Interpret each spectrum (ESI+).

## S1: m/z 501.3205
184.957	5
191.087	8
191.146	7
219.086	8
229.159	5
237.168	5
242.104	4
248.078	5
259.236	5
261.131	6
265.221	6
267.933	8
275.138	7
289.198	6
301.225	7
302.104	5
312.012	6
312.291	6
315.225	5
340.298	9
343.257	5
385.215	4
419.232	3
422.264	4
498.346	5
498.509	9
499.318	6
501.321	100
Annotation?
Ion formula probably C30H45O6+. This scan alone may not settle the call. RT 8.9 min.

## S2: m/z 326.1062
165.978	5	C7H4NS2+
166.987	10
199.966	100	C7H6NS3+
200.969	13
201.962	7
242.252	6
Annotation?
Ion formula probably C16H24NS3+. RT 8.9 min.

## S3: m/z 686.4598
197.013	5
205.126	11
211.113	5
217.106	5	C10H17O5+
219.177	5
224.933	5
239.157	8
239.242	6
279.122	100	C15H19O5+
280.119	6	C14H18NO5+
280.264	5	C18H34NO+
295.113	6	C22H15O+
297.140	6
297.172	6
299.075	5	C13H15O8+
335.184	34	C19H27O5+
352.267	5
417.183	5
428.195	8
445.189	37
446.192	16
476.654	5
549.492	43
566.507	5
585.476	6
604.466	6
629.523	5
652.419	5	C39H58NO7+ loss of CH6O
Which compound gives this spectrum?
The ion is C40H64NO8+. Class: Benzene and substituted derivatives. This scan alone may not settle the call. RT 8.9 min.

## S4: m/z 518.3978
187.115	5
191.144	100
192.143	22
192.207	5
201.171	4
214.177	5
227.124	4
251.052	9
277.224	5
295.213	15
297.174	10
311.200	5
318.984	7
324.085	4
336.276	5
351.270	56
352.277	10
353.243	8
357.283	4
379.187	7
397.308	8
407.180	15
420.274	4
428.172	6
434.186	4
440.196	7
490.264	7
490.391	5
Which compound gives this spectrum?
Ion formula probably C35H52NO2+. This scan alone may not settle the call. RT 9.0 min.

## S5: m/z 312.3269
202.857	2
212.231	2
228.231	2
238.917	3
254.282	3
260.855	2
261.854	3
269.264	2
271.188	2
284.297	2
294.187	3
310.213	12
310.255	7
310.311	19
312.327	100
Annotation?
Ion formula probably C20H42NO+. This scan alone may not settle the call. RT 9.0 min.

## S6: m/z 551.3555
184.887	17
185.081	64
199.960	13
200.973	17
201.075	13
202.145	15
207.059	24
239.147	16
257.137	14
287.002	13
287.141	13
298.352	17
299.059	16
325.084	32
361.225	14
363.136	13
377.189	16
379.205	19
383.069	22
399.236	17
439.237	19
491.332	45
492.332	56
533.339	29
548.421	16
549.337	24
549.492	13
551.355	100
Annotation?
Ion formula probably C29H52NaO8+. This scan alone may not settle the call. Some main peaks are unassigned, so the spectrum may be mixed. RT 9.0 min.

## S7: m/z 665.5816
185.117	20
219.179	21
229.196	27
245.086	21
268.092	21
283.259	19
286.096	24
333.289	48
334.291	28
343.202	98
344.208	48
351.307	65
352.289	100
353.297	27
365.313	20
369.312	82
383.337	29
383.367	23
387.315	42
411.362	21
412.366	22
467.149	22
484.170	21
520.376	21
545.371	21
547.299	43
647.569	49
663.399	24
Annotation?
Ion formula probably C40H77N2O5+. RT 9.0 min.

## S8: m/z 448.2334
167.830	3
167.993	100	C7H6NS2+
168.996	20
169.988	27
170.991	5
189.159	6
190.166	7
199.152	4
205.177	3
230.156	7	C12H24NOS+
245.226	17	C18H29+
246.231	4
263.236	16	C18H31O+
266.007	3
285.217	3
304.234	7
319.156	3
327.079	5
361.188	4
409.317	3
445.279	6
445.432	4
446.302	4
446.381	3
448.231	5	C25H38NO2S2+ precursor
What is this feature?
C25H38NO2S2+; most likely C25H37NO2S2 as [M+H]+. No structure assigned. RT 9.0 min.
Ranked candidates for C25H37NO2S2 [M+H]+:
19% CCCCCCC(O)CC=CCCCCCCCC(=O)Sc1nc2ccccc2s1 (in silico)
81% something else

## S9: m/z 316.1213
195.110	3
197.083	11	C10H14ClN2+
215.050	3
216.049	3
217.027	4
234.065	3
243.034	3
253.158	3
257.047	4	C14H10ClN2O+ loss of C3H9N
257.073	3
260.058	100	C13H11ClN3O+ loss of C4H8
261.058	12
262.056	20
265.157	3
313.198	4
314.241	3
316.122	67	C17H19ClN3O+ precursor
Annotation?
Likely Bumetrizole, Cc1cc(-n2nc3ccc(Cl)cc3n2)c(O)c(C(C)(C)C)c1 (C17H18ClN3O, [M+H]+). Class: Azoles. RT 9.0 min.
Ranked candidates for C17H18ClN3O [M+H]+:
82% Bumetrizole, Cc1cc(-n2nc3ccc(Cl)cc3n2)c(O)c(C(C)(C)C)c1
18% something else

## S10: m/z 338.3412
256.263	100	C16H34NO+ loss of C6H10
257.266	17
338.341	11	C22H44NO+ precursor
Best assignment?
Likely N-cyclohexylhexadecanamide, CCCCCCCCCCCCCCCC(=O)NC1CCCCC1 or a close isomer (C22H43NO, [M+H]+). Class: Fatty Acyls. RT 9.1 min.
Ranked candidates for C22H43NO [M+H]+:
74% N-cyclohexylhexadecanamide, CCCCCCCCCCCCCCCC(=O)NC1CCCCC1
26% something else

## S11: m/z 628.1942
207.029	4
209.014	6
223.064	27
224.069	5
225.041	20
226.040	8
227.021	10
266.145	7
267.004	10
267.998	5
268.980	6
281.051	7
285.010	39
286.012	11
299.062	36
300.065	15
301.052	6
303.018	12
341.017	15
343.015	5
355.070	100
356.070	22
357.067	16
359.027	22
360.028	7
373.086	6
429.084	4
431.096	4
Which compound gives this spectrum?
Reads as siloxane background ion. RT 9.1 min.

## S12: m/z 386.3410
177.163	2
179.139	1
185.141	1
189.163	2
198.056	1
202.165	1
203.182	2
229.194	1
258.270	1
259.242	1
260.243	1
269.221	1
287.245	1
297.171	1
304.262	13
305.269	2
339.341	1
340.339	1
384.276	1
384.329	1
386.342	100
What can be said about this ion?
Ion formula probably C26H44NO+. RT 9.1 min.

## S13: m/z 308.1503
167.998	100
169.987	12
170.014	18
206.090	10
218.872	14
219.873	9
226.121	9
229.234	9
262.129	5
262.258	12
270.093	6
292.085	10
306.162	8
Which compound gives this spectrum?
Ion formula probably C17H26NS2+. This scan alone may not settle the call. Some main peaks are unassigned, so the spectrum may be mixed. RT 9.1 min.

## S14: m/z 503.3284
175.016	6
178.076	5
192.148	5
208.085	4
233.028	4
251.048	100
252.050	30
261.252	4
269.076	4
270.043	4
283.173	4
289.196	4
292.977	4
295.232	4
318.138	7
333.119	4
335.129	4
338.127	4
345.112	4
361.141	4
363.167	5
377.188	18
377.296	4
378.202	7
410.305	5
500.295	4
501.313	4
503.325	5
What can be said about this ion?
C30H48O4P+; most likely C30H47O4P as [M+H]+. No structure assigned. RT 9.2 min.

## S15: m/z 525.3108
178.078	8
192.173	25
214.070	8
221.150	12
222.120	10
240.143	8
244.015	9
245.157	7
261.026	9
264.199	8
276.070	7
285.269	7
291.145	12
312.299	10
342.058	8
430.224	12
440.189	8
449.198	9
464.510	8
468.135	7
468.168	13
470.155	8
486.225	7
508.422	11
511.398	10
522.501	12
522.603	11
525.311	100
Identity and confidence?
Ion formula probably C30H47NaO4P+. This ion alone may not settle the call. RT 9.2 min.

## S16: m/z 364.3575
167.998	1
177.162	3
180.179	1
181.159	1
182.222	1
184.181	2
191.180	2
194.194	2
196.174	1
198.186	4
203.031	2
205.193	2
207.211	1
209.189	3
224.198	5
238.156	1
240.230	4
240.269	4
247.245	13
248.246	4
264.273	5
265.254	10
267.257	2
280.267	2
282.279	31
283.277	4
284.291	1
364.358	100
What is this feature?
Ion formula probably C24H46NO+. This scan alone may not settle the call. RT 9.2 min.

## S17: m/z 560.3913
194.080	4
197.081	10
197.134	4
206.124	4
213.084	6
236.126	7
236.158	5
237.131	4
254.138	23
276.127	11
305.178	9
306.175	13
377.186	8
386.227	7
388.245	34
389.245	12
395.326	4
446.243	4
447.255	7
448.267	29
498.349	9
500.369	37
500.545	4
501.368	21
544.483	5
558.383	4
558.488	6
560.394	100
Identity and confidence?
Ion formula probably C31H55NNaO6+. This scan alone may not settle the call. RT 9.2 min.

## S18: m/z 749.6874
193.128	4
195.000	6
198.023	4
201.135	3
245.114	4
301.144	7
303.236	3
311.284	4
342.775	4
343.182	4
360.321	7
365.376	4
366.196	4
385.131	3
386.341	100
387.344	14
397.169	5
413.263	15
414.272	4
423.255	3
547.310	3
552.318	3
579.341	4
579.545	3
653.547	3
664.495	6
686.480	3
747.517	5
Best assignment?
Ion formula probably C48H90N2NaO2+. This scan alone may not settle the call. RT 9.3 min.

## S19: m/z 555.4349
173.132	5	C13H17+
182.132	6
190.124	27
190.146	11	C12H18N2+•
191.126	6
207.097	4	C7H15N2O5+
208.135	17
209.120	6
216.100	12
217.105	5
218.118	12	C13H16NO2+
218.148	5
219.113	4	C12H15N2O2+
223.066	6
226.037	5
236.129	100	C13H18NO3+
237.130	8
252.123	10	C13H18NO4+
254.139	65	C13H20NO4+
255.144	7
272.147	6
287.008	8
295.245	5
304.962	5
357.086	5
388.252	8
446.273	6
498.352	6
Annotation?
C31H59N2O6+; most likely C31H55NO6 as [M+NH4]+. No structure assigned. This ion alone may not settle the call. RT 9.3 min.

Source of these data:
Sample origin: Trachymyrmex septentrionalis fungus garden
Mass spectrometer: maXis
This injection: material: fungus garden; method: C18 reversed phase, ESI, maXis Q-TOF; extract: dichloromethane/methanol
Project: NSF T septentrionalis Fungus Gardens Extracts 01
